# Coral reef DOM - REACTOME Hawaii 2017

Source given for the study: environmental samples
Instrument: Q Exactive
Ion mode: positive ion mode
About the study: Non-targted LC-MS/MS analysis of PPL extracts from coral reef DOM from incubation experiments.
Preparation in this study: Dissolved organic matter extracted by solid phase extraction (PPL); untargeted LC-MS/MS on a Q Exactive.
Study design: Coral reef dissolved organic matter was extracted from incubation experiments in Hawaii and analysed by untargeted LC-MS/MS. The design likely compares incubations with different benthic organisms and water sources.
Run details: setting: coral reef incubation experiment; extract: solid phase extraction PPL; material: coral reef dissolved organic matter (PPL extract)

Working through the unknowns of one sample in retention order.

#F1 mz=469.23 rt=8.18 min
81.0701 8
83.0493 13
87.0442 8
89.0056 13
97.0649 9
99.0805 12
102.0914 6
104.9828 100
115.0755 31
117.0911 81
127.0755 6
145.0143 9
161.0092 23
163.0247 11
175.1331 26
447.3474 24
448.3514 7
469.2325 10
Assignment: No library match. Formula: undetermined. Small ions: 127.0755 C7H11O2+, 117.0911 C6H13O2+, 115.0755 C6H11O2+, 102.0914 C5H12NO+, 99.0805 C6H11O+, 97.0649 C6H9O+, 87.0442 C4H7O2+, 83.0493 C5H7O+, 81.0701 C6H9+.

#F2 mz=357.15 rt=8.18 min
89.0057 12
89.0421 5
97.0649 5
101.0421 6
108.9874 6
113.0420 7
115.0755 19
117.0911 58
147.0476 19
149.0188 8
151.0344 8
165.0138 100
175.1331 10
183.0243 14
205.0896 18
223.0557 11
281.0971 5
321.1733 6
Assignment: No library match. Formula: undetermined. Small ions: 117.0911 C6H13O2+, 115.0755 C6H11O2+.

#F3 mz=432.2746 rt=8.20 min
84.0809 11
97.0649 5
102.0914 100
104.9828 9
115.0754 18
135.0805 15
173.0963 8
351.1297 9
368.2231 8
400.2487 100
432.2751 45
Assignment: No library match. Formula: undetermined. Small ions: 135.0805 C9H11O+, 115.0754 C6H11O2+, 102.0914 C5H12NO+, 84.0809 C5H10N+.

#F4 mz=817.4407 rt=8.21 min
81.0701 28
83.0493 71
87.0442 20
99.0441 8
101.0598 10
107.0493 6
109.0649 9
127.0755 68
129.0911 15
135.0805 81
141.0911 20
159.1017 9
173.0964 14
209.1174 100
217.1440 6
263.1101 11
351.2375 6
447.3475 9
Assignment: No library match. Formula: undetermined. Small ions: 159.1017 C8H15O3+, 141.0911 C8H13O2+, 135.0805 C9H11O+, 129.0911 C7H13O2+, 127.0755 C7H11O2+, 109.0649 C7H9O+, 107.0493 C7H7O+, 101.0598 C5H9O2+, 99.0441 C5H7O2+, 87.0442 C4H7O2+, 83.0493 C5H7O+, 81.0701 C6H9+.

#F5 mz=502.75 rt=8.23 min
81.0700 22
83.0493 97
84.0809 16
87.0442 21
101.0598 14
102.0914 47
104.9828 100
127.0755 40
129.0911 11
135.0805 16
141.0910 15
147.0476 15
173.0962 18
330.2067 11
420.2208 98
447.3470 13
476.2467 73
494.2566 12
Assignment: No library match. Formula: undetermined. Small ions: 141.0910 C8H13O2+, 135.0805 C9H11O+, 129.0911 C7H13O2+, 127.0755 C7H11O2+, 102.0914 C5H12NO+, 101.0598 C5H9O2+, 87.0442 C4H7O2+, 84.0809 C5H10N+, 83.0493 C5H7O+, 81.0700 C6H9+. Possible markers: 84.0809 (lysine or pipecolate immonium).

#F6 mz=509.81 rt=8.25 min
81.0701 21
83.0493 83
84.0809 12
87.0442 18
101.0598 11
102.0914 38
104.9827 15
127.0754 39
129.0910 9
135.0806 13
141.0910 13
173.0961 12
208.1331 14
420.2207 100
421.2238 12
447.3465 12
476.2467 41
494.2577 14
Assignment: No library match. Formula: undetermined. Small ions: 141.0910 C8H13O2+, 135.0806 C9H11O+, 129.0910 C7H13O2+, 127.0754 C7H11O2+, 102.0914 C5H12NO+, 101.0598 C5H9O2+, 87.0442 C4H7O2+, 84.0809 C5H10N+, 83.0493 C5H7O+, 81.0701 C6H9+.

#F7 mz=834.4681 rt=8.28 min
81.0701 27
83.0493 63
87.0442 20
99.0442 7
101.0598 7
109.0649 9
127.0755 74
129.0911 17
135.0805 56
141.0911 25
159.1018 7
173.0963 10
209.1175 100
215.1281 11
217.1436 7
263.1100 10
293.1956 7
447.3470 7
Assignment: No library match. Formula: undetermined. Small ions: 159.1018 C8H15O3+, 141.0911 C8H13O2+, 135.0805 C9H11O+, 129.0911 C7H13O2+, 127.0755 C7H11O2+, 109.0649 C7H9O+, 101.0598 C5H9O2+, 99.0442 C5H7O2+, 87.0442 C4H7O2+, 83.0493 C5H7O+, 81.0701 C6H9+.

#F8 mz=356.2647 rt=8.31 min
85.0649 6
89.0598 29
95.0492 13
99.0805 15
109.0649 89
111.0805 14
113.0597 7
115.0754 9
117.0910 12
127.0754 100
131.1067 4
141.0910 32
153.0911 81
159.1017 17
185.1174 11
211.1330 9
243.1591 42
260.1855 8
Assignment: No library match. Formula: undetermined. Small ions: 141.0910 C8H13O2+, 127.0754 C7H11O2+, 117.0910 C6H13O2+, 115.0754 C6H11O2+, 113.0597 C6H9O2+, 111.0805 C7H11O+, 109.0649 C7H9O+, 99.0805 C6H11O+, 95.0492 C6H7O+, 89.0598 C4H9O2+, 85.0649 C5H9O+. Possible markers: 89.0598 (polyethylene glycol unit).
